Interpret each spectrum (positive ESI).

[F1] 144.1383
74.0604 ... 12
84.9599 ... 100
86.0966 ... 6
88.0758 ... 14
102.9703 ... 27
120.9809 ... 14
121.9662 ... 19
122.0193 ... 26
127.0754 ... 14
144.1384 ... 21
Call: C8H18NO+; most likely C8H17NO as [M+H]+. No structure assigned. Much of the strong signal is not assigned to this ion. Retention 0.6 min.

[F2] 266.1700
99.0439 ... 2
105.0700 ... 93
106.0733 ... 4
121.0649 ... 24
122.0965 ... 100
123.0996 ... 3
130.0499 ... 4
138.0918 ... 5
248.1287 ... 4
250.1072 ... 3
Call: Ranked ion formulas (unconfirmed): C10H24N3O5+, score 0.09. By mass alone: 122.0965 C8H12N+, 105.0700 C8H9+. Retention 0.7 min.

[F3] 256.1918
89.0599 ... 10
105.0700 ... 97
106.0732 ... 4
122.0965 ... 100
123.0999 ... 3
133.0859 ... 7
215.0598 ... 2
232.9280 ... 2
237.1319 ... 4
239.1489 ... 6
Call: Ranked ion formulas (unconfirmed): C14H26NO3+, score 0.24. By mass alone: 122.0965 C8H12N+, 89.0599 C4H9O2+. Retention 1.0 min.

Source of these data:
Organism or sample type: Homo sapiens
Instrument: Q Exactive
Material: vagina
Clinical group: healthy
Method: C18 positive ESI, Q Exactive
Extract: ethanol-water (9:1)
Project: Amerindians UrbanizationGradient
MassIVE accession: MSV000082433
